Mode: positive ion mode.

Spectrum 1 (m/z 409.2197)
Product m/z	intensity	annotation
409.2189	100	C20H34NaO7+ precursor
351.1776	11
349.1994	5	C18H30NaO5+ (loss of C2H4O2)
335.1810	6
295.1512	6
277.1414	14	C14H22NaO4+
251.1251	6
237.1097	21	C11H18NaO4+
223.0947	11	C10H16NaO4+
209.0784	5	C9H14NaO4+
193.0847	8	C9H14NaO3+
181.0835	7	C8H14NaO3+
179.1051	5	C9H16NaO2+
179.0681	13	C8H12NaO3+
139.0751	5	C8H11O2+
123.0806	10
123.0416	7	C5H8NaO2+
121.1014	6
115.0758	4	C6H11O2+
114.0916	9
101.0602	5	C5H9O2+
97.0651	6	C6H9O+
Annotation?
Likely formula C20H34O7 ([M+Na]+, ion C20H34NaO7+). (p = 0.81). RT 388 s.

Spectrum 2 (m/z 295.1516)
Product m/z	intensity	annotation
295.1522	100	C14H24NaO5+ precursor
249.1651	10
237.1467	18	C12H22NaO3+ (loss of C2H2O2)
235.1312	9	C12H20NaO3+ (loss of C2H4O2)
223.0938	18	C10H16NaO4+ (loss of C4H8O)
221.1145	10
219.1377	9	C14H19O2+ (loss of H5NaO3)
213.1270	9
179.1049	46	C9H16NaO2+
177.1277	8	C12H17O+
159.1168	12	C12H15+
139.0754	9	C8H11O2+
137.0961	13
125.0964	9	C8H13O+
123.0807	36
123.0419	33	C5H8NaO2+
121.1014	10
119.0859	10	C9H11+
109.1016	13	C8H13+
97.0651	9	C6H9O+
95.0860	8	C7H11+
90.9771	15
Identity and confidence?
Likely formula C14H24O5 ([M+Na]+, ion C14H24NaO5+). (p = 0.73). RT 389 s.

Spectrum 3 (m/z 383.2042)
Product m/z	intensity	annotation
383.2023	100	C18H32NaO7+ precursor
309.1673	16	C15H26NaO5+ (loss of C3H6O2)
295.1520	58	C14H24NaO5+ (loss of C4H8O2)
267.1203	34	C12H20NaO5+
251.1255	20	C12H20NaO4+
211.0950	15	C9H16NaO4+
183.0632	20	C7H12NaO4+
181.0836	26	C8H14NaO3+
179.1059	23
169.0859	38	C9H13O3+
139.0752	26	C8H11O2+
137.0964	15
137.0577	15	C6H10NaO2+
123.0807	66
123.0418	42	C5H8NaO2+
121.1013	29
115.0758	17	C6H11O2+
113.0601	15	C6H9O2+
111.0808	18	C7H11O+
109.0651	25	C7H9O+
101.0601	14	C5H9O2+
97.0654	26	C6H9O+
Which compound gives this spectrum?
Best ion formula, uncertain: C18H32NaO7+. (p = 0.74). RT 390 s.

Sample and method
Source given for the study: environmental samples
Mass spectrometer: Q Exactive
Method: positive mode
Project: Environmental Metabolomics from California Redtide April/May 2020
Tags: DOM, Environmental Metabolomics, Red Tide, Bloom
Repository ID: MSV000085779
